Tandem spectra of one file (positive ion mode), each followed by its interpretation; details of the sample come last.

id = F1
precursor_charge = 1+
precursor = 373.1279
86.0964|5%
137.0597|100% C8H9O2+
191.0698|11% C11H11O3+
203.0707|13% C12H11O3+
219.0647|47% C12H11O4+
285.1122|6% C17H17O4+ (loss of C3H4O3)
295.0948|6%
327.1222|50% C19H19O5+ (loss of CH2O2)
337.1073|20% C20H17O5+ (loss of 2 H2O)
355.1183|36% C20H19O6+ (loss of H2O)
Call: Ion C20H21O7+, likely [M+H]+ of C20H20O7; structure open. (p = 0.86). tR 3.5 min.

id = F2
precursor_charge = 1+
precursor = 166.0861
84.9597|42%
102.9701|4%
106.0650|31% C7H8N+ (loss of C2H4O2)
120.0808|28% C8H10N+ (loss of CH2O2)
124.0757|3% C7H10NO+ (loss of C2H2O)
124.0870|4%
142.9671|15%
147.1166|3%
148.0756|3% C9H10NO+ (loss of H2O)
166.0863|100% C9H12NO2+ (precursor)
Call: Ion C9H12NO2+, likely [M+H]+ of C9H11NO2; structure open. (p = 0.92). tR 3.5 min.
Possible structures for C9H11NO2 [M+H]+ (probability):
  3-(4-Aminophenyl)propionic acid, Nc1ccc(CCC(=O)O)cc1 0.42
  3-(3-aminophenyl)propanoic acid, Nc1cccc(CCC(=O)O)c1 0.03
  none of these 0.55

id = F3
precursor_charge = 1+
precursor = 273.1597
67.0546|8% C5H7+
105.0696|7% C8H9+
131.0856|11% C10H11+
145.1012|10% C11H13+
148.0756|100% C9H10NO+
157.1009|7% C12H13+
161.0967|10% C11H13O+
171.1748|6%
255.1732|8%
273.1592|9% C16H21N2O2+ (precursor)
Call: Best ion formula, uncertain: C16H21N2O2+. A better scan would help confirm this. (p = 0.81). tR 3.5 min.

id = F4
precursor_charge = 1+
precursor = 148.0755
79.0543|12% C6H7+ (loss of C3H3NO)
84.0809|35%
88.0994|7%
91.0543|48% C7H7+ (loss of C2H3NO)
93.0702|14% C7H9+ (loss of C2HNO)
105.0696|82% C8H9+ (loss of HNCO)
106.0653|9% C7H8N+ (loss of C2H2O)
119.0855|100%
127.1259|8%
148.0757|37% C9H10NO+ (precursor)
Call: Ion formula C9H10NO+; adduct and structure open. (p = 0.99). tR 3.5 min.

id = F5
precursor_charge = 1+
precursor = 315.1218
107.0491|59% C7H7O+
121.0650|6% C8H9O+
123.0440|25% C7H7O2+
133.0647|72% C9H9O+
145.0647|7% C10H9O+
149.0597|100% C9H9O2+
161.0597|8% C10H9O2+
279.1012|28% C18H15O3+ (loss of 2 H2O)
297.1120|26% C18H17O4+ (loss of H2O)
315.1225|11% C18H19O5+ (precursor)
Call: Tentatively 6-Hydroxyenterolactone, O=C1OCC(Cc2cccc(O)c2)C1Cc1cc(O)ccc1O or a related isomer (C18H18O5, [M+H]+). (p = 0.52). tR 3.6 min.
Possible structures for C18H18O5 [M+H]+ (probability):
  5-Hydroxyenterolactone, O=C1OCC(Cc2cccc(O)c2)C1Cc1cc(O)cc(O)c1 0.26
  4'-Hydroxyenterolactone, O=C1OCC(Cc2ccc(O)c(O)c2)C1Cc1cccc(O)c1 0.10
  4-Hydroxyenterolactone, O=C1OCC(Cc2cccc(O)c2)C1Cc1ccc(O)c(O)c1 0.08
  6'-Hydroxyenterolactone, O=C1OCC(Cc2cc(O)ccc2O)C1Cc1cccc(O)c1 0.04
  6-Hydroxyenterolactone, O=C1OCC(Cc2cccc(O)c2)C1Cc1cc(O)ccc1O 0.04
  none of these 0.48

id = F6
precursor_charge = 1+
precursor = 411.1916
65.0721|5%
70.0654|5% C4H8N+
86.0971|6% C5H12N+
145.0285|24% C9H5O2+
147.0443|44% C9H7O2+ coumaroyl acylium
177.0547|100% C10H9O3+ feruloyl acylium
235.1440|31% C13H19N2O2+ (*NCCCCNC(=O)C=Cc1ccc(O)cc1)
265.1557|22% C14H21N2O3+
328.9316|5%
393.2246|7%
Call: [M+H]+ of C23H26N2O5, probably COc1cc(C=CC(=O)NCCCCNC(=O)C=Cc2ccc(O)cc2)ccc1O. Class: Cinnamic acids and derivatives. (p = 0.71). tR 3.6 min.
Possible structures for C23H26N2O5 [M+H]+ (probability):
  COc1cc(C=CC(=O)NCCCCNC(=O)C=Cc2ccc(O)cc2)ccc1O 0.71
  Coumaroyl feruloylputrescine, COc1cc(C=CC(=O)N(CCCCN)C(=O)C=Cc2ccc(O)cc2)ccc1O 0.04
  none of these 0.25

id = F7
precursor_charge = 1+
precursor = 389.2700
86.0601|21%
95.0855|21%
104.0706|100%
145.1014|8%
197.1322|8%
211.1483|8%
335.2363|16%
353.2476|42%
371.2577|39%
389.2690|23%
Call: Best ion formula, uncertain: C24H37O4+. A better scan would help confirm this. tR 3.6 min.

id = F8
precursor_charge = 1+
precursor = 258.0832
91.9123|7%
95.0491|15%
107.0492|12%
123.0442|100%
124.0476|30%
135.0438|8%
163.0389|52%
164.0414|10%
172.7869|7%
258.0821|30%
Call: Fragments with one fitting formula: 123.0442 C7H7O2+, 107.0492 C7H7O+, 95.0491 C6H7O+. No formula scored well. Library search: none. tR 3.7 min.

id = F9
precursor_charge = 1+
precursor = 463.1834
126.0217|13%
161.1321|2% C12H17+
185.1312|1%
199.0366|2% C10H8NaO3+
199.1476|1% C15H19+
208.0641|2%
209.1322|2% C16H17+
223.1482|1% C17H19+
319.2444|2%
463.1837|100% C24H28N2NaO6+ (precursor)
Call: [M+Na]+ of C24H28N2O6; best candidate, uncertain: Diferuloyl putrescine, COc1cc(C=CC(=O)NCCCCNC(=O)C=Cc2ccc(O)c(OC)c2)ccc1O. Class: Cinnamic acids and derivatives. This ion alone may not settle the call. (p = 0.52). tR 3.7 min.

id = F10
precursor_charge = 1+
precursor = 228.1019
61.8917|4%
154.0895|4%
165.0696|16% C13H9+ (loss of CH5NO2)
182.0965|88% C13H12N+ (loss of CH2O2)
218.2095|4%
228.1022|100% C14H14NO2+ (precursor)
Call: Ion C14H14NO2+, likely [M+H]+ of C14H13NO2; structure open. (p = 0.88). tR 3.7 min.
Possible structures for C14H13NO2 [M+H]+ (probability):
  2-[4-(3-aminophenyl)phenyl]acetic acid, Nc1cccc(-c2ccc(CC(=O)O)cc2)c1 0.11
  2-[3-(4-aminophenyl)phenyl]acetic acid, Nc1ccc(-c2cccc(CC(=O)O)c2)cc1 0.04
  2-[3-(3-aminophenyl)phenyl]acetic acid, Nc1cccc(-c2cccc(CC(=O)O)c2)c1 0.03
  none of these 0.82

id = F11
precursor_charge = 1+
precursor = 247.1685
107.0855|9% C8H11+
124.0867|30%
131.0853|12% C10H11+
133.1012|9% C10H13+
145.1016|13% C11H13+
149.0959|10% C10H13O+ (loss of C6H10O)
187.1481|11% C14H19+ (loss of C2H4O2)
211.1479|15% C16H19+ (loss of 2 H2O)
229.1584|16% C16H21O+ (loss of H2O)
247.1688|100% C16H23O2+ (precursor)
Call: Best ion formula, uncertain: C16H23O2+. (p = 0.89). tR 3.7 min.

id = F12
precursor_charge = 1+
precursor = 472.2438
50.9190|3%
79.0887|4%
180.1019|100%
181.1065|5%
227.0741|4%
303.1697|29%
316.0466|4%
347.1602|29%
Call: Tentative formulas, best first: C25H34N3O6+ (score 0.43, explains 75%). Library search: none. tR 3.8 min.

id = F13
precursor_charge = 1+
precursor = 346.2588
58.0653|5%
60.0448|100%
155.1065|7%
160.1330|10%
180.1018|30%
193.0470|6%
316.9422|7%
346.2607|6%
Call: Tentative formulas, best first: C18H36NO5+ (score 0.86, explains 82%). Under C18H36NO5+: fragment formulas: 180.1018 C10H14NO2+, 160.1330 C8H18NO2+, 155.1065 C9H15O2+, 60.0448 C2H6NO+, 58.0653 C3H8N+. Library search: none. tR 3.8 min.

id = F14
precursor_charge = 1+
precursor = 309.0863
91.9130|3%
206.0836|5%
263.0814|100% C16H11N2O2+ (loss of CH2O2)
264.0852|6%
281.0918|48% C16H13N2O3+ (loss of CO)
291.1566|3%
309.0865|92% C17H13N2O4+ (precursor)
Call: [M+H]+ of C17H12N2O4, probably Flazin, O=C(O)c1cc2c([nH]c3ccccc32)c(-c2ccc(CO)o2)n1. (p = 0.76). tR 3.8 min.
Possible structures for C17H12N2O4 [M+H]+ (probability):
  Flazin, O=C(O)c1cc2c([nH]c3ccccc32)c(-c2ccc(CO)o2)n1 0.76
  none of these 0.24

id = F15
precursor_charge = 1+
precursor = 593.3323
164.0705|2%
271.1442|3%
285.1592|9% C17H21N2O2+
343.1653|43% C19H23N2O4+
344.1729|100% C19H24N2O4+•
345.1754|7%
468.2490|9% C26H34N3O5+
469.2567|5%
593.3345|10% C33H45N4O6+ (precursor)
Call: Ion C33H45N4O6+, likely [M+H]+ of C33H44N4O6; structure open. Class: Tetrapyrroles and derivatives. (p = 0.74). tR 3.8 min.
Possible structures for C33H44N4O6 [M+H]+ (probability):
  CCC1=C(C)C(Cc2[nH]c(C=C3N=C(CC4NC(=O)C(C)C4CC)C(C)=C3CCC(=O)O)c(CCC(=O)O)c2C)NC1=O (in silico) 0.16
  none of these 0.84

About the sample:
Source: Mus musculus
Instrument: Q Exactive
Latitude and longitude as deposited: 40.10 N, 107.25 W
Time: day 48
Material: feces
Strain: C57BL/6N
Setting: normal light:dark cycle
Social defeat: SHC
Method: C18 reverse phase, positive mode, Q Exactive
Treatment: vehicle (borate-buffered saline)
Dataset: ONR Primary - Stool
Accession: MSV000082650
